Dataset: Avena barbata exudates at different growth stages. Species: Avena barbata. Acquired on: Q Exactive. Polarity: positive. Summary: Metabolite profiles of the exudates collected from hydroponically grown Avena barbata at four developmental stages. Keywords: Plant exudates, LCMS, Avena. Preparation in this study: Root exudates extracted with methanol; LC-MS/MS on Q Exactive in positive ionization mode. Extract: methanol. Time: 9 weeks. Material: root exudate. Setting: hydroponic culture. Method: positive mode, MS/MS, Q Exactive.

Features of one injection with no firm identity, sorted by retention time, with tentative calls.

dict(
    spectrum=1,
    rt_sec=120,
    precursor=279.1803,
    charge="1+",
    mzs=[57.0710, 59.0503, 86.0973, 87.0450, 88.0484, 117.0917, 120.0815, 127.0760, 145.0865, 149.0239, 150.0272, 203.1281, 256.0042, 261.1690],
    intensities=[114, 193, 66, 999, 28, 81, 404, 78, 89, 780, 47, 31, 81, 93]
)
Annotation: Fragments with one fitting formula: 145.0865 C7H13O3+, 120.0815 C8H10N+, 117.0917 C6H13O2+, 87.0450 C4H7O2+, 86.0973 C5H12N+. No formula scored well. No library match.

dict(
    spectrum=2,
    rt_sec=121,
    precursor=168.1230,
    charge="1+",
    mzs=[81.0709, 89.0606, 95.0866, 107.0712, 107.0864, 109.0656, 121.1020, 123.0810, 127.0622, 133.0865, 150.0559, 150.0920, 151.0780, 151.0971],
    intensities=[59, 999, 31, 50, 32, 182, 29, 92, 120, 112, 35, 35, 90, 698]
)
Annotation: Fragments with one fitting formula: 107.0712 C4H11O3+. No formula scored well. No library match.

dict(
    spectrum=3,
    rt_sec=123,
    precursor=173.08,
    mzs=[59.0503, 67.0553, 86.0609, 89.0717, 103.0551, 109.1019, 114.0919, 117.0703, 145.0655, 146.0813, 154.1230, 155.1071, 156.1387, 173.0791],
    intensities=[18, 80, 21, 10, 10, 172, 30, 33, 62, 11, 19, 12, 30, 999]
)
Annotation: Fragments with one fitting formula: 67.0553 C5H7+. No formula scored well. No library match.

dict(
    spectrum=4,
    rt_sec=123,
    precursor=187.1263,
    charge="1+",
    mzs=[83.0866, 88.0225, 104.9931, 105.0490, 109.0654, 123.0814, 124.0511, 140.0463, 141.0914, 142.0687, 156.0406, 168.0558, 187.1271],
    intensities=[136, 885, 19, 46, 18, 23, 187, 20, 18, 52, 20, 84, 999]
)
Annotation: Fragments with one fitting formula: 83.0866 C6H11+. No formula scored well. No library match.

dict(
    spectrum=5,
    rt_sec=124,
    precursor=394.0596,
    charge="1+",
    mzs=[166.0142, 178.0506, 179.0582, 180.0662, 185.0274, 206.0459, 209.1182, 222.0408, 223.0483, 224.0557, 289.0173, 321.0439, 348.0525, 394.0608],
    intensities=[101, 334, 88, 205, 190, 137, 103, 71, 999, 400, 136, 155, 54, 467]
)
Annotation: Probably not a sample metabolite as such: calcium adduct ion, CaC16H19N2O5Cl+. Confidence 0.61.

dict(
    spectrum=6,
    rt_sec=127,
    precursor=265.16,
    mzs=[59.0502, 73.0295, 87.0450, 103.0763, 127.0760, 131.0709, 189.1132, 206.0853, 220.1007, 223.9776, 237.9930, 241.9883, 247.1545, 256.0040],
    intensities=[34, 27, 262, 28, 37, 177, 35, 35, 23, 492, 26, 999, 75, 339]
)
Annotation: Fragments with one fitting formula: 131.0709 C6H11O3+, 87.0450 C4H7O2+. No formula scored well. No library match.

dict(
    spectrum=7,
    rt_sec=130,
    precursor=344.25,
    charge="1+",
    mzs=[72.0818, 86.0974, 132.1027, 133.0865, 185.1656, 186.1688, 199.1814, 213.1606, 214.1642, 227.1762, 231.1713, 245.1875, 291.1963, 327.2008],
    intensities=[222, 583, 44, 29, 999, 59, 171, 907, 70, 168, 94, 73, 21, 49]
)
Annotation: Fragments with one fitting formula: 86.0974 C5H12N+, 72.0818 C4H10N+. No formula scored well. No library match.

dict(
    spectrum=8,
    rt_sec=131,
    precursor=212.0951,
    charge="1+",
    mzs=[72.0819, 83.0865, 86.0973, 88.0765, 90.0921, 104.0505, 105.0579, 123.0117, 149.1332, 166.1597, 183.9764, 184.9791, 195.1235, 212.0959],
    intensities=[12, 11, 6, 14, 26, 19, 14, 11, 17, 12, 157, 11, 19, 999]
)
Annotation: Fragments with one fitting formula: 149.1332 C11H17+, 104.0505 C7H6N+, 90.0921 C4H12NO+, 88.0765 C4H10NO+, 83.0865 C6H11+, 72.0819 C4H10N+. No formula scored well. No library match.

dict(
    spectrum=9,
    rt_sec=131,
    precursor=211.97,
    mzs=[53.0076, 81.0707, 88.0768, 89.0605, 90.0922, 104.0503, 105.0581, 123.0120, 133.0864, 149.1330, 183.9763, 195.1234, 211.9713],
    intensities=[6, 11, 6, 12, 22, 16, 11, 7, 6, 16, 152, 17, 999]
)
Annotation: No formula scored well. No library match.

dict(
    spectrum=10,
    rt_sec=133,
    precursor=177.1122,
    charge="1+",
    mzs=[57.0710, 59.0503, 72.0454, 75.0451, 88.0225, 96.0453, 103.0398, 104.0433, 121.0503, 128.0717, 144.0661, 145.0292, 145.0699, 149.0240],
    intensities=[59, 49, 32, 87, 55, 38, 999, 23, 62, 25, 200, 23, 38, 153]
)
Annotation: Fragments with one fitting formula: 103.0398 C4H7O3+, 75.0451 C3H7O2+. No formula scored well. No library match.

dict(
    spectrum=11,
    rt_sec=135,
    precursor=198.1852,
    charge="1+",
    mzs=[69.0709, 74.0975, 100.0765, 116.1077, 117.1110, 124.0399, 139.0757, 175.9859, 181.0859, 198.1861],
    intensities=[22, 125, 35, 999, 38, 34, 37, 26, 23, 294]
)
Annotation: Fragments with one fitting formula: 116.1077 C6H14NO+, 74.0975 C4H12N+. No formula scored well. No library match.

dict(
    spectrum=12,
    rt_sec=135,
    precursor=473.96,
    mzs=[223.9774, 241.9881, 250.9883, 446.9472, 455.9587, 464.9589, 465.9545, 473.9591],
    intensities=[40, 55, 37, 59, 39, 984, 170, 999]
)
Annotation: Likely inorganic or metal-containing ion. Confidence 0.80.

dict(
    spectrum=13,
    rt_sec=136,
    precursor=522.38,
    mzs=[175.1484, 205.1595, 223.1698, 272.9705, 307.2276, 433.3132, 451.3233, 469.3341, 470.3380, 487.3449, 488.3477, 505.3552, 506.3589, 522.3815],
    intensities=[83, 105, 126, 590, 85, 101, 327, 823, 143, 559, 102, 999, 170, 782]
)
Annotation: No formula scored well. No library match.

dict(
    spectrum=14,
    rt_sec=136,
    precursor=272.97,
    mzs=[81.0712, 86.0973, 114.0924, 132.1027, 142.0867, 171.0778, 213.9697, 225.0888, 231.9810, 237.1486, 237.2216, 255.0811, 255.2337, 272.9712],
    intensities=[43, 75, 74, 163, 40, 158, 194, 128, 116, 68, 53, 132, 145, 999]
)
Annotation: No formula scored well. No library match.

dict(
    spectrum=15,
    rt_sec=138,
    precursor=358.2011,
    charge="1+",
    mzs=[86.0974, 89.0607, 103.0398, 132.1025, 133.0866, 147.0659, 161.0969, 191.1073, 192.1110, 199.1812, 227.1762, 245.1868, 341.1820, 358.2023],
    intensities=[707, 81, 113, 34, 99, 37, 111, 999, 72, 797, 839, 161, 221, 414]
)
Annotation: Fragments with one fitting formula: 133.0866 C6H13O3+, 103.0398 C4H7O3+, 89.0607 C4H9O2+, 86.0974 C5H12N+. No formula scored well. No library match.

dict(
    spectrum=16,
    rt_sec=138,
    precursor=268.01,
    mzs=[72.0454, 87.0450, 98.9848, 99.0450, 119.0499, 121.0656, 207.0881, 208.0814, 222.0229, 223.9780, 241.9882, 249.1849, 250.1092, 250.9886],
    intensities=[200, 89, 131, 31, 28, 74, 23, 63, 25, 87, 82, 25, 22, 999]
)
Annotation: No formula scored well. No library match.

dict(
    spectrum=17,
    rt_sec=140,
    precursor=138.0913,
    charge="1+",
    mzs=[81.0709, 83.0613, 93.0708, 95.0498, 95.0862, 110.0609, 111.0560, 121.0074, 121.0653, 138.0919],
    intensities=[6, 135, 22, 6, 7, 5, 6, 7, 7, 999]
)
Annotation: Fragments with one fitting formula: 121.0653 C8H9O+, 95.0862 C7H11+, 93.0708 C7H9+, 83.0613 C4H7N2+. No formula scored well. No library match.

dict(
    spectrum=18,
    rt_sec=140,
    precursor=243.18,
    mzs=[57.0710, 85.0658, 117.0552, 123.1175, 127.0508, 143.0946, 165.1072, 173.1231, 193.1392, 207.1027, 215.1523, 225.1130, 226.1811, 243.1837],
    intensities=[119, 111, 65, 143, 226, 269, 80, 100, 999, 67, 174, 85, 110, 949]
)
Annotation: Fragments with one fitting formula: 123.1175 C9H15+, 85.0658 C5H9O+. No formula scored well. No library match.

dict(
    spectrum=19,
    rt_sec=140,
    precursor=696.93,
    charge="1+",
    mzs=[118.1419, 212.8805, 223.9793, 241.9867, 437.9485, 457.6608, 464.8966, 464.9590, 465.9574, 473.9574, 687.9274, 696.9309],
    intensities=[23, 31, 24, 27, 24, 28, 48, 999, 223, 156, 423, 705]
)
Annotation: Likely inorganic or metal-containing ion. Confidence 0.80.

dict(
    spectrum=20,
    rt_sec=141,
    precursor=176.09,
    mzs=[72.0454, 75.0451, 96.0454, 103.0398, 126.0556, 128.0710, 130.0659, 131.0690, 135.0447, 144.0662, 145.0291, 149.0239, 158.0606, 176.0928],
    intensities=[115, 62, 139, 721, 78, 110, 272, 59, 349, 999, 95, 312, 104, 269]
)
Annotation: Tentative composition C10H11N2O+. What was isolated is the M+1 isotope of that ion.

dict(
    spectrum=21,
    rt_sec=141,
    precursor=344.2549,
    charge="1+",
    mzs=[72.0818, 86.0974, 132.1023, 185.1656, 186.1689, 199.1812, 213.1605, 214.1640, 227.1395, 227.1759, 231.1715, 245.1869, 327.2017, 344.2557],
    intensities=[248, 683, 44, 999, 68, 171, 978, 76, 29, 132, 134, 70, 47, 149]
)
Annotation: Fragments with one fitting formula: 86.0974 C5H12N+, 72.0818 C4H10N+. No formula scored well. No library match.

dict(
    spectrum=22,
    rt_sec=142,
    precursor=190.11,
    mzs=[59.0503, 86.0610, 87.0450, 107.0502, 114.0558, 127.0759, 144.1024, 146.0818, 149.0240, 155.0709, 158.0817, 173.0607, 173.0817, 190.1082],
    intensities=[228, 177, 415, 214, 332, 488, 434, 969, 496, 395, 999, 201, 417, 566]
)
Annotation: Fragments with one fitting formula: 146.0818 C6H12NO3+, 114.0558 C5H8NO2+, 87.0450 C4H7O2+, 86.0610 C4H8NO+. No formula scored well. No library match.

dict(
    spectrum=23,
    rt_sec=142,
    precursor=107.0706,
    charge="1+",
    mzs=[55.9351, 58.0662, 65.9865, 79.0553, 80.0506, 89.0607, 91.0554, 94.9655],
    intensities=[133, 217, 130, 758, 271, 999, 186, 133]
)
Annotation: Fragments with one fitting formula: 89.0607 C4H9O2+. No formula scored well. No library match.

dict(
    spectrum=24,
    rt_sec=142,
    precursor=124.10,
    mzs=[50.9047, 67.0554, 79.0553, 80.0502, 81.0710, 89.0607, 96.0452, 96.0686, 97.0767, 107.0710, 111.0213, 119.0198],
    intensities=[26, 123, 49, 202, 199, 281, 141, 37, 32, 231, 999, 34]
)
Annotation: Fragments with one fitting formula: 81.0710 C6H9+, 80.0502 C5H6N+. No formula scored well. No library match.

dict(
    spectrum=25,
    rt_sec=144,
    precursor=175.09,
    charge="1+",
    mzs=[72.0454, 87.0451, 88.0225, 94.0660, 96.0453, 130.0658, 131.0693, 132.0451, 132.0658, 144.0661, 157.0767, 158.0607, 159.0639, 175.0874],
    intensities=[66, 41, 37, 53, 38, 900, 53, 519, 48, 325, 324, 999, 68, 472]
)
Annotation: Fragments with one fitting formula: 72.0454 C3H6NO+. No formula scored well. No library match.

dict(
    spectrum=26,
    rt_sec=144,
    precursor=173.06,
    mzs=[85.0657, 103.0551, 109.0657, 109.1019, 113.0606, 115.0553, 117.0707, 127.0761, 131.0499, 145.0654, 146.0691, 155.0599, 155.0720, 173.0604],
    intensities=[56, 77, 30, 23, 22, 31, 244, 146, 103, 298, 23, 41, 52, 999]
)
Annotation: Fragments with one fitting formula: 117.0707 C9H9+, 115.0553 C9H7+, 109.0657 C7H9O+, 103.0551 C8H7+, 85.0657 C5H9O+. No formula scored well. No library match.

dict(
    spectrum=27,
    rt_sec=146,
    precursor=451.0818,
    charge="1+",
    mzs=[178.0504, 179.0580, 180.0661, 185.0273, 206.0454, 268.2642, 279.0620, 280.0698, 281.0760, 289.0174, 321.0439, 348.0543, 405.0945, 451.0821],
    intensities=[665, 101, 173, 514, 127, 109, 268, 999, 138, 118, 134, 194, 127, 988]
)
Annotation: Probably not a sample metabolite as such: calcium adduct ion, CaC15H25NO10S+. Confidence 0.66.

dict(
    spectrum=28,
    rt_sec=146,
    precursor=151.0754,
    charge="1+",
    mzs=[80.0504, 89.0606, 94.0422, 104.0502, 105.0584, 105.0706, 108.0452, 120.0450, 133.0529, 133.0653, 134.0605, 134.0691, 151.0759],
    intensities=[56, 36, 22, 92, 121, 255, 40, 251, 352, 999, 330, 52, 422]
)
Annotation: Fragments with one fitting formula: 105.0706 C8H9+, 104.0502 C7H6N+, 80.0504 C5H6N+. No formula scored well. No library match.

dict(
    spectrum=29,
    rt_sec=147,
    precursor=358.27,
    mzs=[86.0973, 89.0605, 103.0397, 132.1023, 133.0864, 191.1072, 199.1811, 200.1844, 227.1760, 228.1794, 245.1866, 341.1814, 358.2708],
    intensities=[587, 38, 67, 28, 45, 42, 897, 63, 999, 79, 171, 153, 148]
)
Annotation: Fragments with one fitting formula: 103.0397 C4H7O3+, 86.0973 C5H12N+. No formula scored well. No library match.
